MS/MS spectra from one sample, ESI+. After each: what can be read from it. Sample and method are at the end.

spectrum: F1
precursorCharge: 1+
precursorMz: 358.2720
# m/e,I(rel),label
69.0703,3,
86.0967,100,C5H12N+
199.1814,25,C11H23N2O+
227.1766,16,C12H23N2O2+
245.1869,5,C12H25N2O3+
Assignment: C18H36N3O4+; most likely C18H35N3O4 as [M+H]+. No structure assigned. Retention 4.5 min.
Candidates for C18H35N3O4 [M+H]+, with the chance of each: Leu-leu-leu, CC(C)CC(N)C(=O)NC(CC(C)C)C(=O)NC(CC(C)C)C(=O)O: 15%; Ile-Ile-Ile, CCC(C)C(N)C(=O)NC(C(=O)NC(C(=O)O)C(C)CC)C(C)CC: 4%; other: 81%

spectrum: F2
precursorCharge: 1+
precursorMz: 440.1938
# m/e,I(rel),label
86.0967,14,
107.0494,12,C7H7O+
119.0494,11,C8H7O+
123.0446,36,C7H7O2+
147.0446,100,C9H7O2+
175.0872,6,
234.0919,10,C16H12NO+
292.0981,7,C18H14NO3+
309.0946,13,
334.1778,7,
Assignment: Tentative composition C21H30NO9+. Retention 4.5 min.

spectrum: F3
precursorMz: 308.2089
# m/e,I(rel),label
81.0705,8,C6H9+
91.0547,12,C7H7+
97.0288,6,C5H5O2+
99.0446,8,C5H7O2+
113.0598,6,C6H9O2+
119.0497,25,C8H7O+
123.0803,8,C8H11O+
147.0446,100,C9H7O2+
154.9742,6,
165.0750,12,
Assignment: Tentative composition C14H30NO6+. The call may need more than this one scan. Retention 4.5 min.

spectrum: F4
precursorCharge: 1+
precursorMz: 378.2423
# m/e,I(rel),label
72.0811,99,C4H10N+
86.0967,75,C5H12N+
120.0813,100,C8H10N+
163.0394,31,C9H7O3+
181.0506,17,C9H9O4+
185.1657,42,C10H21N2O+
213.1604,35,C11H21N2O2+
219.1021,11,C13H15O3+
219.1503,26,C13H19N2O+
247.1459,16,C14H19N2O2+
Assignment: Tentatively Val-Phe-Ile, CCC(C)C(NC(=O)C(Cc1ccccc1)NC(=O)C(N)C(C)C)C(=O)O or a related isomer (C20H31N3O4, [M+H]+). Retention 4.5 min.

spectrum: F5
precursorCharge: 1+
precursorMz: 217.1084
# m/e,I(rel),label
55.0547,31,C4H7+
83.0494,61,C5H7O+
95.0860,52,C7H11+
101.0600,25,C5H9O2+
111.0445,100,C6H7O2+
139.1123,26,C9H15O+ (loss of CH2O4)
155.0708,98,C8H11O3+ (loss of C2H6O2)
173.0815,91,C8H13O4+ (loss of C2H4O)
199.1491,26,
217.1077,83,C10H17O5+ (precursor)
Assignment: Tentative composition C10H17O5+. A better scan would help confirm this. Retention 4.5 min.

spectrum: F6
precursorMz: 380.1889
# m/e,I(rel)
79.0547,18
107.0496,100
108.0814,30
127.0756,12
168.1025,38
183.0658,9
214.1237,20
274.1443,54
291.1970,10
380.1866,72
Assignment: Formula candidates: C20H27FNO5+ (100% of fragment height); C23H26NO4+ (92% of fragment height). If C20H27FNO5+: fragments: 291.1970 C18H27O3+, 274.1443 C16H20NO3+, 183.0658 C9H11O4+, 168.1025 C9H14NO2+, 127.0756 C7H11O2+, 107.0496 C7H7O+. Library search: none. Retention 4.5 min.

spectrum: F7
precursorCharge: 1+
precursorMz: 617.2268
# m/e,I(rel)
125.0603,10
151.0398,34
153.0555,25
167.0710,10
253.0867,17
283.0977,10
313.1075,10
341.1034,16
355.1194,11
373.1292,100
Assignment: Low-mass fragments fit 153.0555 C8H9O3+, 125.0603 C7H9O2+. No confident formula. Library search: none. Retention 4.5 min.

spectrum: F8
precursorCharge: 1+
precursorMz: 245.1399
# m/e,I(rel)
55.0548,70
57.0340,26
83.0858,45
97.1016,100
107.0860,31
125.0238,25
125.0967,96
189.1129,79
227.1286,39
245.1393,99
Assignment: Precursor loses H2O to 227.1286, C6H10O5 to 83.0858. Low-mass fragments fit 125.0967 C8H13O+, 107.0860 C8H11+, 97.1016 C7H13+, 83.0858 C6H11+, 57.0340 C3H5O+, 55.0548 C4H7+. No confident formula. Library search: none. Retention 4.5 min.

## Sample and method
Organism or sample type: Mus musculus
Instrument: Q Exactive
Study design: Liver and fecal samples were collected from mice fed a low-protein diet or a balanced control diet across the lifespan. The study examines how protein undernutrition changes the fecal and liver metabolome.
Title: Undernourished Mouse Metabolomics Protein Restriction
